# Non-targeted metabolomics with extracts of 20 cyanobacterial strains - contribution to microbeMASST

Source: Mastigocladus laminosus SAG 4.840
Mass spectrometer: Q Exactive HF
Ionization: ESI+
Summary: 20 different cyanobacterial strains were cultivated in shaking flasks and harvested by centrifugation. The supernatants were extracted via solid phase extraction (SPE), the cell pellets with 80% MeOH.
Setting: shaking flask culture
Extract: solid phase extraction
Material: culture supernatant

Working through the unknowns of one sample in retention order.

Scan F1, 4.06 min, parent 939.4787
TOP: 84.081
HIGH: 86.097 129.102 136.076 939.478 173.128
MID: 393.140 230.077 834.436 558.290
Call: Fragments with one fitting formula: 136.076 C8H10NO+, 129.102 C6H13N2O+, 86.097 C5H12N+, 84.081 C5H10N+. Commonly read as 136.076 (tyrosine immonium), 86.097 (leucine or isoleucine immonium), 84.081 (lysine or pipecolate immonium), though other structures fit. No confident formula. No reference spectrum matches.

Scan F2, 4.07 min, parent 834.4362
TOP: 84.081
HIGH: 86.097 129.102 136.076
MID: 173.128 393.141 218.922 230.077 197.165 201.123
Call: Fragments with one fitting formula: 136.076 C8H10NO+, 129.102 C6H13N2O+, 86.097 C5H12N+, 84.081 C5H10N+. Commonly read as 136.076 (tyrosine immonium), 86.097 (leucine or isoleucine immonium), 84.081 (lysine or pipecolate immonium), though other structures fit. No confident formula. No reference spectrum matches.

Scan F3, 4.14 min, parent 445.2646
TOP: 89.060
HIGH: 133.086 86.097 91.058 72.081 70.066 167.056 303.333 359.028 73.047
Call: Fragments with one fitting formula: 133.086 C6H13O3+, 89.060 C4H9O2+, 86.097 C5H12N+, 72.081 C4H10N+, 70.066 C4H8N+. Commonly read as 133.086 (polyethylene glycol unit), 89.060 (polyethylene glycol unit), 86.097 (leucine or isoleucine immonium), though other structures fit. No confident formula. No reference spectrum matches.

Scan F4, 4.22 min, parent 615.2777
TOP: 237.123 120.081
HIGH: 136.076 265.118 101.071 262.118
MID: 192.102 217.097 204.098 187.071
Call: Fragments with one fitting formula: 136.076 C8H10NO+, 120.081 C8H10N+, 101.071 C4H9N2O+. Commonly read as 136.076 (tyrosine immonium), 120.081 (phenylalanine immonium), though other structures fit. No confident formula. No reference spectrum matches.

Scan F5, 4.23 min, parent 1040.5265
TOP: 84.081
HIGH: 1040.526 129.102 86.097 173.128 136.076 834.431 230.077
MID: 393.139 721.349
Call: Fragments with one fitting formula: 173.128 C8H17N2O2+, 136.076 C8H10NO+, 129.102 C6H13N2O+, 86.097 C5H12N+, 84.081 C5H10N+. Commonly read as 136.076 (tyrosine immonium), 86.097 (leucine or isoleucine immonium), 84.081 (lysine or pipecolate immonium), though other structures fit. No confident formula. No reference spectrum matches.

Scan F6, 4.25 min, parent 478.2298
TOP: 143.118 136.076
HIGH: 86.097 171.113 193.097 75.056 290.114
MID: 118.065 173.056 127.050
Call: Ion formula probably C22H32N5O7+. (p = 0.77).
Fragment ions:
75.056 C2H7N2O+
86.097 C5H12N+
118.065 C8H8N+
127.050 C5H7N2O2+
136.076 C8H10NO+
143.118 C7H15N2O+
171.113 C8H15N2O2+
173.056 C6H9N2O4+
193.097 C10H13N2O2+
290.114 C14H16N3O4+

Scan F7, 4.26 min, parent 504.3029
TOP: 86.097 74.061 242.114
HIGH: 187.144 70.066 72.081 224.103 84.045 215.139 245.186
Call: Ion formula probably C22H42N5O8+. (p = 0.58).
Fragment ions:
70.066 C4H8N+
72.081 C4H10N+
74.061 C3H8NO+
84.045 C4H6NO+
86.097 C5H12N+
187.144 C9H19N2O2+
215.139 C10H19N2O3+
224.103 C10H14N3O3+
242.114 C10H16N3O4+

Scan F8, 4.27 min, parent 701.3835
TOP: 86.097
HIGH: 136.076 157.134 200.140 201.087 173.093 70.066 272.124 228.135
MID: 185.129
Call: Fragments with one fitting formula: 173.093 C7H13N2O3+, 157.134 C8H17N2O+, 86.097 C5H12N+. Commonly read as 86.097 (leucine or isoleucine immonium), though other structures fit. No confident formula. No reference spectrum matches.

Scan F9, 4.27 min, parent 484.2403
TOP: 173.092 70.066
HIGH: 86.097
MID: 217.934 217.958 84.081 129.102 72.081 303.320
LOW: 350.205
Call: Fragments with one fitting formula: 173.092 C7H13N2O3+, 129.102 C6H13N2O+, 86.097 C5H12N+, 84.081 C5H10N+, 70.066 C4H8N+. Commonly read as 86.097 (leucine or isoleucine immonium), 70.066 (proline immonium), though other structures fit. Ranked ion formulas (unconfirmed): C21H34N5O8+, score 0.15. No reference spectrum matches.

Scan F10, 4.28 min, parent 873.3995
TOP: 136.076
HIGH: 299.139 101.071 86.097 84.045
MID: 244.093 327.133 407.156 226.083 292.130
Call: Fragments with one fitting formula: 136.076 C8H10NO+, 101.071 C4H9N2O+, 86.097 C5H12N+, 84.045 C4H6NO+. Commonly read as 136.076 (tyrosine immonium), 86.097 (leucine or isoleucine immonium), 84.045 (glutamate or glutamine fragment), though other structures fit. No confident formula. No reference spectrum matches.

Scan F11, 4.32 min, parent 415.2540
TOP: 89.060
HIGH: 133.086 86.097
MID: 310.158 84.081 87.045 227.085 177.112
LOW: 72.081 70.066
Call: Fragments with one fitting formula: 133.086 C6H13O3+, 89.060 C4H9O2+, 87.045 C4H7O2+, 86.097 C5H12N+, 84.081 C5H10N+. Commonly read as 133.086 (polyethylene glycol unit), 89.060 (polyethylene glycol unit), 86.097 (leucine or isoleucine immonium), though other structures fit. No confident formula. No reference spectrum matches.

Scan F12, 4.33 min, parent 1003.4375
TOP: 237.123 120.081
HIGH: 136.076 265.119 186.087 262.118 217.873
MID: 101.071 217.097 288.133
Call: Fragments with one fitting formula: 136.076 C8H10NO+, 120.081 C8H10N+, 101.071 C4H9N2O+. Commonly read as 136.076 (tyrosine immonium), 120.081 (phenylalanine immonium), though other structures fit. No confident formula. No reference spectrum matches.

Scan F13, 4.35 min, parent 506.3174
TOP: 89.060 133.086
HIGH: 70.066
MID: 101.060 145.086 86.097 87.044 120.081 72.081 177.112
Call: Ion formula probably C21H48NO12+. (p = 0.68).
Ranked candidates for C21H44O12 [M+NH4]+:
OCCOCCOCCOCCOCCOCC(O)COCCOCCOCCOCCO (in silico), p=0.09
OCCOCCOCCOCCOCCOCCOCCOCCOCCOCC(O)CO (in silico), p=0.03
other, p=0.88
Fragment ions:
87.044 C4H7O2+
89.060 C4H9O2+
101.060 C5H9O2+
133.086 C6H13O3+
145.086 C7H13O3+
177.112 C8H17O4+

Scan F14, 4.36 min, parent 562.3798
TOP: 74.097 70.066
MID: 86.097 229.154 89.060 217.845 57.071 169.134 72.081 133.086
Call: Fragments with one fitting formula: 169.134 C9H17N2O+, 133.086 C6H13O3+, 89.060 C4H9O2+, 86.097 C5H12N+, 74.097 C4H12N+, 72.081 C4H10N+, 70.066 C4H8N+. Commonly read as 70.066 (proline immonium), though other structures fit. No confident formula. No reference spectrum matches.

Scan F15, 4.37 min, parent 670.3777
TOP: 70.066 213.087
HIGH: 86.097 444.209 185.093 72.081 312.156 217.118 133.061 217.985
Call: Ion formula probably C34H56NO12+. This spectrum alone may not be enough to confirm it.

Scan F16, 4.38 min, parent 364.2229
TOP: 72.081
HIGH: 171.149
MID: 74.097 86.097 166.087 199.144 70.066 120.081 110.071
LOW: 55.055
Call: Likely Val-Val-Phe, CC(C)C(N)C(=O)NC(C(=O)NC(Cc1ccccc1)C(=O)O)C(C)C or a close isomer (C19H29N3O4, [M+H]+). Class: Polypeptides. (p = 0.75).
Ranked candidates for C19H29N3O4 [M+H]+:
Val-Val-Phe, CC(C)C(N)C(=O)NC(C(=O)NC(Cc1ccccc1)C(=O)O)C(C)C, p=0.75
other, p=0.25
Fragment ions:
70.066 C4H8N+
72.081 C4H10N+
74.097 C4H12N+
86.097 C5H12N+
110.071 C5H8N3+
120.081 C8H10N+
166.087 C9H12NO2+
171.149 C9H19N2O+
199.144 C10H19N2O2+

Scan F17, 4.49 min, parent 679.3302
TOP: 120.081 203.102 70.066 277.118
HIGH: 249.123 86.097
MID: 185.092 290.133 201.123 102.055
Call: Fragments with one fitting formula: 120.081 C8H10N+, 102.055 C4H8NO2+, 86.097 C5H12N+, 70.066 C4H8N+. Commonly read as 120.081 (phenylalanine immonium), 86.097 (leucine or isoleucine immonium), 70.066 (proline immonium), though other structures fit. No confident formula. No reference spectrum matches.

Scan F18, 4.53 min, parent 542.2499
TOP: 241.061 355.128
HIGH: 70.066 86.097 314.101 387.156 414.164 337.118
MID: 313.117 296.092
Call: Fragments with one fitting formula: 86.097 C5H12N+, 70.066 C4H8N+. Commonly read as 86.097 (leucine or isoleucine immonium), 70.066 (proline immonium), though other structures fit. No confident formula. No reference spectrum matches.

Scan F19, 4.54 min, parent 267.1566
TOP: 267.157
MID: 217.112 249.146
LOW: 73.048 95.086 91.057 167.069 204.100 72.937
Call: Composition C13H24NaO4+; not identified further. A better scan would help confirm this.

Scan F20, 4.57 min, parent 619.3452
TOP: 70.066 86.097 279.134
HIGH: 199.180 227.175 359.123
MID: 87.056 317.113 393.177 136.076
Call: C30H47N6O8+; most likely C30H46N6O8 as [M+H]+. No structure assigned. (p = 0.74).
Ranked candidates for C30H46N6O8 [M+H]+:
CCC(C)C(NC(=O)C(N)CC(C)C)C(=O)NC(CC(N)=O)C(=O)N1CCCC1C(=O)NC(Cc1ccc(O)cc1)C(=O)O (in silico), p=0.11
other, p=0.89
Fragment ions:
70.066 C4H8N+
86.097 C5H12N+
87.056 C3H7N2O+
136.076 C8H10NO+
199.180 C11H23N2O+
227.175 C12H23N2O2+
279.134 C14H19N2O4+
317.113 C16H17N2O5+
359.123 C16H17N5O5+•
393.177 C18H25N4O6+

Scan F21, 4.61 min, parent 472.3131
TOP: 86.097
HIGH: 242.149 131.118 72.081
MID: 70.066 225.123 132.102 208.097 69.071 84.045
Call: C22H42N5O6+; most likely C22H41N5O6 as [M+H]+. No structure assigned. (p = 0.83).
Fragment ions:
69.071 C5H9+
70.066 C4H8N+
72.081 C4H10N+
84.045 C4H6NO+
86.097 C5H12N+
131.118 C6H15N2O+
132.102 C6H14NO2+
208.097 C11H14NO3+

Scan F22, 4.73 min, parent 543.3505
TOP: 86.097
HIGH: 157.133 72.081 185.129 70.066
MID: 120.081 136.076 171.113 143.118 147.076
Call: Fragments with one fitting formula: 143.118 C7H15N2O+, 136.076 C8H10NO+, 120.081 C8H10N+, 86.097 C5H12N+, 72.081 C4H10N+. Commonly read as 86.097 (leucine or isoleucine immonium), though other structures fit. No confident formula. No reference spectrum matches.

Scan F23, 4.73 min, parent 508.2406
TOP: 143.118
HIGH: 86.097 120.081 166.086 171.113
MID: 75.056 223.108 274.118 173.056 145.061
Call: Ion formula probably C23H34N5O8+. (p = 0.55).
Fragment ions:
75.056 C2H7N2O+
86.097 C5H12N+
120.081 C8H10N+
143.118 C7H15N2O+
145.061 C5H9N2O3+
166.086 C9H12NO2+
171.113 C8H15N2O2+
173.056 C6H9N2O4+
223.108 C11H15N2O3+
274.118 C14H16N3O3+

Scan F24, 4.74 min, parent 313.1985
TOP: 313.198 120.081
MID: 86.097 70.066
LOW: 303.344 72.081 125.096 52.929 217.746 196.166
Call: Fragments with one fitting formula: 120.081 C8H10N+, 86.097 C5H12N+, 72.081 C4H10N+, 70.066 C4H8N+. Commonly read as 120.081 (phenylalanine immonium), 86.097 (leucine or isoleucine immonium), though other structures fit. No confident formula. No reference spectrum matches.

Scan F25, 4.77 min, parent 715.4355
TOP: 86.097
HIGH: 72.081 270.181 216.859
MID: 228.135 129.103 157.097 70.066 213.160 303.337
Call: Fragments with one fitting formula: 157.097 C7H13N2O2+, 129.103 C6H13N2O+, 86.097 C5H12N+, 72.081 C4H10N+. Commonly read as 86.097 (leucine or isoleucine immonium), though other structures fit. No confident formula. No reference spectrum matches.

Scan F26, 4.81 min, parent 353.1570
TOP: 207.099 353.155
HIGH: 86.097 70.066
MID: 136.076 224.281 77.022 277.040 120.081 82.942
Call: Losses from the precursor: C6H10O4 to 207.099. Fragments with one fitting formula: 120.081 C8H10N+, 86.097 C5H12N+, 70.066 C4H8N+. Commonly read as 86.097 (leucine or isoleucine immonium), 70.066 (proline immonium), though other structures fit. No confident formula. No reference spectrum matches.

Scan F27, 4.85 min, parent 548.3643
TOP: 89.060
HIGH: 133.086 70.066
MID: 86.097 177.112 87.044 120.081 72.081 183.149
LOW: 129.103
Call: Ion formula probably C24H54NO12+. (p = 0.66).
Fragment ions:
70.066 C4H8N+
72.081 C4H10N+
86.097 C5H12N+
87.044 C4H7O2+
89.060 C4H9O2+
120.081 C8H10N+
133.086 C6H13O3+
177.112 C8H17O4+

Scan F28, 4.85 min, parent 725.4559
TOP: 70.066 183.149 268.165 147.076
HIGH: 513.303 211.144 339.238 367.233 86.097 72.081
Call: Fragments with one fitting formula: 147.076 C5H11N2O3+, 86.097 C5H12N+, 72.081 C4H10N+, 70.066 C4H8N+. Commonly read as 86.097 (leucine or isoleucine immonium), 70.066 (proline immonium), though other structures fit. No confident formula. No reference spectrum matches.

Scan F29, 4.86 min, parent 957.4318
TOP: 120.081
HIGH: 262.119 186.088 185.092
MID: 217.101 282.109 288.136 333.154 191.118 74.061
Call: Fragments with one fitting formula: 120.081 C8H10N+, 74.061 C3H8NO+. Commonly read as 120.081 (phenylalanine immonium), though other structures fit. No confident formula. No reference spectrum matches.

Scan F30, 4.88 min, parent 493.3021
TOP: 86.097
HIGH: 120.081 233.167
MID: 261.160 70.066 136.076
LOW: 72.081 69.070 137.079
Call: Fragments with one fitting formula: 120.081 C8H10N+, 86.097 C5H12N+. Commonly read as 120.081 (phenylalanine immonium), 86.097 (leucine or isoleucine immonium), though other structures fit. No confident formula. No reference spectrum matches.
